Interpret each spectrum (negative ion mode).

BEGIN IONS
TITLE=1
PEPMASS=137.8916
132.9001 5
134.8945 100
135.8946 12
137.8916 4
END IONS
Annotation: Likely inorganic or metal-containing ion. A better scan would help confirm this.

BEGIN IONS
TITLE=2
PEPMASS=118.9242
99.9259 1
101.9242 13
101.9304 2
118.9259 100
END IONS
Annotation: Likely inorganic or metal-containing ion. A better scan would help confirm this.

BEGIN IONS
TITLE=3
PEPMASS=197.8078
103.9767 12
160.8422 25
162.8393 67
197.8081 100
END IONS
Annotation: Likely inorganic or metal-containing ion.

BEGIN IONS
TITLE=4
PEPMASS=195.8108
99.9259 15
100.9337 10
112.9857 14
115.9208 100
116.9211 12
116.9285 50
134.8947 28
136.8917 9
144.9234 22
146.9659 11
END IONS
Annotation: Likely inorganic or metal-containing ion.

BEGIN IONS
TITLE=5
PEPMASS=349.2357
281.2486 81 C18H33O2-
305.2848 10
349.2355 100 precursor
END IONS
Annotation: C19H34NaO4-; most likely C19H36O4 as [M+Na-2H]-. No structure assigned. This ion alone may not settle the call.

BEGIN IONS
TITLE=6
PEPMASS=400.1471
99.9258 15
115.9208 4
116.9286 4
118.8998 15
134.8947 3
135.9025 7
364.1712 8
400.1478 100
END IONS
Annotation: Likely chromium adduct ion: CrC18H33O4Cl-.

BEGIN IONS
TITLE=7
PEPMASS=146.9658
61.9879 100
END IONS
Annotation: Likely inorganic or metal-containing ion. A better scan would help confirm this.

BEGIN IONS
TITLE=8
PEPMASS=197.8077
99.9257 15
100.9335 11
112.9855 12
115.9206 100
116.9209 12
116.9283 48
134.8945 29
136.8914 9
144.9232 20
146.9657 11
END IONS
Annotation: Likely inorganic or metal-containing ion.
